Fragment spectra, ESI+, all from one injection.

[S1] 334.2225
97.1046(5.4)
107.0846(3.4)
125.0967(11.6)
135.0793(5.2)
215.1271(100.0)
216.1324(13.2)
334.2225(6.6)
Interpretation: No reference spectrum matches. Ranked ion formulas (unconfirmed): C16H32NO6+ (score 0.53, explains 75%). Under C16H32NO6+: fragments: 215.1271 C11H19O4+, 135.0793 C9H11O+, 125.0967 C8H13O+. Elutes at 3.7 min.

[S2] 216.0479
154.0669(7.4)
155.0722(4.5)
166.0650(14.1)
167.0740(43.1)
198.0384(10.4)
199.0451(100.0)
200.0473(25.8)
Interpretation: Tentatively 10H-phenothiazine 5-oxide, O=S1c2ccccc2Nc2ccccc21 (C12H9NOS, [M+H]+). Likely class: Benzothiazines. Elutes at 4.5 min.
Fragment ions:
m/z 198.0384 C12H8NS+ loss of H2O
m/z 166.0650 C12H8N+ loss of H2OS
m/z 154.0669 C11H8N+ loss of CH2OS
Candidates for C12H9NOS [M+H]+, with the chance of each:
10H-phenothiazine 5-oxide, O=S1c2ccccc2Nc2ccccc21 (0.57)
O=S1c2ccc(cc2)Nc2ccc1cc2 (0.08)
10-oxido-10H-phenothiazin-10-ium, [O-][NH+]1c2ccccc2Sc2ccccc21 (0.04)
OS1=Nc2ccccc2-c2ccccc21 (in silico) (0.03)
none of these (0.28)

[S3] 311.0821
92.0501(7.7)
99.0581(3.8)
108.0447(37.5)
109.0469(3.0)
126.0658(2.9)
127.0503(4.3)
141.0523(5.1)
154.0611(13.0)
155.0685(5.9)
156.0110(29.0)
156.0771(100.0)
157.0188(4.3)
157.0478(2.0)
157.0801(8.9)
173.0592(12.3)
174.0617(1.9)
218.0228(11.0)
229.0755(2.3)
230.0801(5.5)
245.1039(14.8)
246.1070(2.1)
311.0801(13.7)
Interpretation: Likely Sulfadimethoxine, COc1cc(NS(=O)(=O)c2ccc(N)cc2)nc(OC)n1 (C12H14N4O4S, [M+H]+). Likely class: Benzene and substituted derivatives. Elutes at 4.7 min.
Fragment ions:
m/z 311.0801 precursor
m/z 245.1039 C12H13N4O2+ loss of H2O2S
m/z 218.0228 C6H8N3O4S+ loss of C6H7N
m/z 157.0188 C4H5N4OS+
m/z 156.0771 C6H10N3O2+
m/z 156.0110 C6H6NO2S+
m/z 154.0611 C6H8N3O2+
m/z 127.0503 C5H7N2O2+
m/z 108.0447 C6H6NO+
m/z 92.0501 C6H6N+
Candidates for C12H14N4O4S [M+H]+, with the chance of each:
Sulfadimethoxine, COc1cc(NS(=O)(=O)c2ccc(N)cc2)nc(OC)n1 (0.78)
sulphamoprine, COc1cc(OC)nc(NS(=O)(=O)c2ccc(N)cc2)n1 (0.09)
Sulfadoxine, COc1ncnc(NS(=O)(=O)c2ccc(N)cc2)c1OC (0.05)
none of these (0.08)

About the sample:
Organism listed for the study: Homo sapiens
Acquired on: maXis
This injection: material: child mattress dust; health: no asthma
Dataset: Mattress Dust
MassIVE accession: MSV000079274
